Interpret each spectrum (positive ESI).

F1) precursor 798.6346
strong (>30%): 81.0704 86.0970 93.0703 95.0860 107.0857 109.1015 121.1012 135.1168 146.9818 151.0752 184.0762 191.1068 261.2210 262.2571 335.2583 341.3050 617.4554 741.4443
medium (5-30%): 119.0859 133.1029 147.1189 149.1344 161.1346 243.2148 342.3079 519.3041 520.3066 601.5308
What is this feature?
Small ions: 135.1168 C10H15+, 121.1012 C9H13+, 119.0859 C9H11+, 109.1015 C8H13+, 107.0857 C8H11+, 95.0860 C7H11+, 93.0703 C7H9+, 86.0970 C5H12N+, 81.0704 C6H9+. tR 7.5 min.

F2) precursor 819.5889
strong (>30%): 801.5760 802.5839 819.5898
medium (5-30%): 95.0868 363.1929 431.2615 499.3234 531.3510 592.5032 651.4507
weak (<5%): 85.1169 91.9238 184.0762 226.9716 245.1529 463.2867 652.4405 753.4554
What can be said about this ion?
Best ion formula, uncertain: C53H80NaO5+. tR 7.5 min.

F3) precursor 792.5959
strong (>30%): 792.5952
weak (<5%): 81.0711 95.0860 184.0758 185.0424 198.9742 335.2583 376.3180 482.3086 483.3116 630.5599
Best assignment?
Likely formula C44H83NO9 ([M+Na]+, ion C44H83NNaO9+). tR 7.5 min.
Peaks: 792.5952 C44H83NNaO9+ (precursor); 482.3086 C24H45NNaO7+; 376.3180 C22H43NNaO2+; 335.2583 C21H35O3+; 185.0424 C6H10NaO5+; 184.0758 C12H10NO+; 95.0860 C7H11+

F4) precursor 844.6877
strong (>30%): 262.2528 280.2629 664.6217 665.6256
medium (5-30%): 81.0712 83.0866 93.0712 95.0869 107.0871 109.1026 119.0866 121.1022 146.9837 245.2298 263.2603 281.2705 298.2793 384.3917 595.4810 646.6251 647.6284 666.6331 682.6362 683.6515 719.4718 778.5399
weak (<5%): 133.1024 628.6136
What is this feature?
Tentatively the lipid HexCer 42:1;O4 (C48H93NO10, [M+H]+). A better scan would help confirm this. tR 7.5 min.
Peaks: 682.6362 C42H84NO5+; 665.6256 C46H81O2+; 664.6217 C42H82NO4+; 280.2629 C18H34NO+; 262.2528 C18H32N+; 133.1024 C10H13+; 121.1022 C9H13+; 119.0866 C9H11+; 83.0866 C6H11+

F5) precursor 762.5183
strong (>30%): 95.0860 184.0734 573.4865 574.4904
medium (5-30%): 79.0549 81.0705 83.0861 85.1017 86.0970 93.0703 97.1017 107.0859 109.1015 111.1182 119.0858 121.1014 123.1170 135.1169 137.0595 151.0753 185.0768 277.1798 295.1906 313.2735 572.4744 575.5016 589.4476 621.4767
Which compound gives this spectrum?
Small ions: 135.1169 C10H15+, 123.1170 C9H15+, 121.1014 C9H13+, 119.0858 C9H11+, 109.1015 C8H13+, 107.0859 C8H11+, 97.1017 C7H13+, 95.0860 C7H11+, 93.0703 C7H9+, 86.0970 C5H12N+, 85.1017 C6H13+, 83.0861 C6H11+, 81.0705 C6H9+, 79.0549 C6H7+. tR 7.5 min.

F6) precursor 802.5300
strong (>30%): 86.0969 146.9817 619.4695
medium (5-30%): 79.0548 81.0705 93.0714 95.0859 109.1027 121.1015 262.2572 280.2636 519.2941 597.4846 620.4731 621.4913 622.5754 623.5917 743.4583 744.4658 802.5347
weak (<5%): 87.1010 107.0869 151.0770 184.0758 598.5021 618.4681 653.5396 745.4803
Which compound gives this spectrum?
Precursor loses C3H9N to 743.4583. Small ions: 121.1015 C9H13+, 95.0859 C7H11+, 86.0969 C5H12N+, 81.0705 C6H9+, 79.0548 C6H7+. tR 7.6 min.

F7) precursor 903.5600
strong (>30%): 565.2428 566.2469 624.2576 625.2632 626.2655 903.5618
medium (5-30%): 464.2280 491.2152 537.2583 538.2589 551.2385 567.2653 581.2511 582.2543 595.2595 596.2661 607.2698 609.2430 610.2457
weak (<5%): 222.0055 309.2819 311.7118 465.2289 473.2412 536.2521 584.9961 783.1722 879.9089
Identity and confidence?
Best ion formula, uncertain: C55H75N4O7+. A better scan would help confirm this. tR 7.6 min.
Peaks: 903.5618 C55H75N4O7+ (precursor); 624.2576 C35H36N4O7+•; 607.2698 C38H39O7+; 596.2661 C36H38NO7+; 595.2595 C36H37NO7+•; 565.2428 C33H33N4O5+; 537.2583 C30H37N2O7+

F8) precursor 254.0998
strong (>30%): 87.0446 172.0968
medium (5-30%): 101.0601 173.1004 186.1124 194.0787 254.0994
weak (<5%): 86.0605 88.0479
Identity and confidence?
Tentatively 2-[acetyl(2-acetyloxyethyl)amino]ethyl acetate, CC(=O)OCCN(CCOC(C)=O)C(C)=O (C10H17NO5, [M+Na]+). Likely class: Carboxylic acids and derivatives. tR 7.6 min.
Structure candidates for C10H17NO5 [M+Na]+, most likely first: 2-[acetyl(2-acetyloxyethyl)amino]ethyl acetate, CC(=O)OCCN(CCOC(C)=O)C(C)=O: 0.65; other: 0.35
Peaks: 254.0994 C10H17NNaO5+ (precursor); 194.0787 C8H13NNaO3+ loss of C2H4O2; 186.1124 C9H16NO3+ loss of CHNaO2; 172.0968 C8H14NO3+ loss of C2H3NaO2; 101.0601 C5H9O2+; 87.0446 C4H7O2+

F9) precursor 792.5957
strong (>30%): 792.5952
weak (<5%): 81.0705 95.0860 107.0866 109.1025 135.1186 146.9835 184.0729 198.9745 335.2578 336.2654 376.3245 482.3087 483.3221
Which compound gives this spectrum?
Small ions: 95.0860 C7H11+, 81.0705 C6H9+. tR 7.6 min.

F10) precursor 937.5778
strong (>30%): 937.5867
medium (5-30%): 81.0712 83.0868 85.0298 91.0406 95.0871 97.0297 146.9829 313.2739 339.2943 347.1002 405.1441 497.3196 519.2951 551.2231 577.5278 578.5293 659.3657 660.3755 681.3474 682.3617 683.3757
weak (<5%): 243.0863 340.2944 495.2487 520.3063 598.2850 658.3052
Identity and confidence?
Not annotated. tR 7.7 min.

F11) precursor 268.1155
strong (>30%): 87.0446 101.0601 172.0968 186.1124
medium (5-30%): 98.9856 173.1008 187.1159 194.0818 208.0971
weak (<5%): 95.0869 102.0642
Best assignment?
Likely formula C11H19NO5 ([M+Na]+, ion C11H19NNaO5+). This ion alone may not settle the call. tR 7.7 min.
Peaks: 208.0971 C11H14NO3+ loss of H5NaO2; 194.0818 C10H12NO3+ loss of CH7NaO2; 186.1124 C9H16NO3+ loss of C2H3NaO2; 172.0968 C8H14NO3+ loss of C3H5NaO2; 101.0601 C5H9O2+; 87.0446 C4H7O2+

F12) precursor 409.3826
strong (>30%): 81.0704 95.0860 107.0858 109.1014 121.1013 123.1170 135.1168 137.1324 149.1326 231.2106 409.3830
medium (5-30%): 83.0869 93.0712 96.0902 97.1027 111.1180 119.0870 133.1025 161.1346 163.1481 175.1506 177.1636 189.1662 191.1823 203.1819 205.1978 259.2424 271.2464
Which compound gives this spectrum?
Composition C30H49+; not identified further. A better scan would help confirm this. tR 7.7 min.
Peaks: 409.3830 C30H49+ (precursor); 259.2424 C19H31+; 231.2106 C17H27+; 177.1636 C13H21+; 163.1481 C12H19+; 149.1326 C11H17+; 137.1324 C10H17+; 135.1168 C10H15+; 123.1170 C9H15+; 121.1013 C9H13+; 111.1180 C8H15+; 109.1014 C8H13+; 107.0858 C8H11+; 95.0860 C7H11+; 81.0704 C6H9+

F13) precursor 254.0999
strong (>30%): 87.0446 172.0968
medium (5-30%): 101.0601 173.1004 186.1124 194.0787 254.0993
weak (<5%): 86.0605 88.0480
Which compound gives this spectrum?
Tentatively 2-[acetyl(2-acetyloxyethyl)amino]ethyl acetate, CC(=O)OCCN(CCOC(C)=O)C(C)=O (C10H17NO5, [M+Na]+). tR 7.7 min.
Structure candidates for C10H17NO5 [M+Na]+, most likely first: 2-[acetyl(2-acetyloxyethyl)amino]ethyl acetate, CC(=O)OCCN(CCOC(C)=O)C(C)=O: 0.65; other: 0.35
Peaks: 254.0993 C10H17NNaO5+ (precursor); 194.0787 C8H13NNaO3+ loss of C2H4O2; 186.1124 C9H16NO3+ loss of CHNaO2; 172.0968 C8H14NO3+ loss of C2H3NaO2; 101.0601 C5H9O2+; 87.0446 C4H7O2+

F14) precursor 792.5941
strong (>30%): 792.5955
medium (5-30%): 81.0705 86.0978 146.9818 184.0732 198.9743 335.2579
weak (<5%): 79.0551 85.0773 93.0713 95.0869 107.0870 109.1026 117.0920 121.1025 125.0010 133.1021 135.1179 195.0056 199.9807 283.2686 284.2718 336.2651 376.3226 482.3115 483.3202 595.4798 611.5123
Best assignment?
Small ions: 133.1021 C10H13+, 81.0705 C6H9+, 79.0551 C6H7+. tR 7.7 min.

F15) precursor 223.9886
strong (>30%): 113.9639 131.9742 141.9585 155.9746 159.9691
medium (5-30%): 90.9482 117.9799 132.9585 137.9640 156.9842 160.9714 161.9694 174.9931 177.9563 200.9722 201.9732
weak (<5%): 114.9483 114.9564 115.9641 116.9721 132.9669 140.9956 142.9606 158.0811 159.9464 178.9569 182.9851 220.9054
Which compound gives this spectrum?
Likely inorganic or metal-containing ion. tR 7.9 min.

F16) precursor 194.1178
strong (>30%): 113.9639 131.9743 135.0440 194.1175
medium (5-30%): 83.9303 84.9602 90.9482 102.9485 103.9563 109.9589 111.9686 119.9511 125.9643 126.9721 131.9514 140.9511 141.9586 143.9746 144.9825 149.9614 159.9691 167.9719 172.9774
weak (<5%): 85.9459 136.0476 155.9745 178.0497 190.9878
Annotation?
Best ion formula, uncertain: C11H16NO2+. Some main peaks are unassigned, so the spectrum may be mixed. tR 7.9 min.

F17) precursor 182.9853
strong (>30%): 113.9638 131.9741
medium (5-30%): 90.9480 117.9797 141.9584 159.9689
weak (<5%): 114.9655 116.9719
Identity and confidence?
Likely inorganic or metal-containing ion. tR 7.9 min.

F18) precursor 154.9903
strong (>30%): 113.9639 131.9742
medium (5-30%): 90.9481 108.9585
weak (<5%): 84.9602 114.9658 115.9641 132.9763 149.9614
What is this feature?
Likely inorganic or metal-containing ion. tR 7.9 min.

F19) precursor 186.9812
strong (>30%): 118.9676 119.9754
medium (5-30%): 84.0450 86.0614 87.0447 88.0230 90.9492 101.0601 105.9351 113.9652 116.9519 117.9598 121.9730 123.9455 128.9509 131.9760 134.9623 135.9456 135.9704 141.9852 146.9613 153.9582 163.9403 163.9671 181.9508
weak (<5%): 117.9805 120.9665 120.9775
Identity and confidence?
Likely inorganic or metal-containing ion. tR 7.9 min.

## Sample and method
Organism: Zea mays
Instrument: Q-Exactive
Study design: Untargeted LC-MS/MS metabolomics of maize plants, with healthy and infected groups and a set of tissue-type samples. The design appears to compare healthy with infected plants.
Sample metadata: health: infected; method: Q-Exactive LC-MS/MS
Dataset: 3D-Maize I
Repository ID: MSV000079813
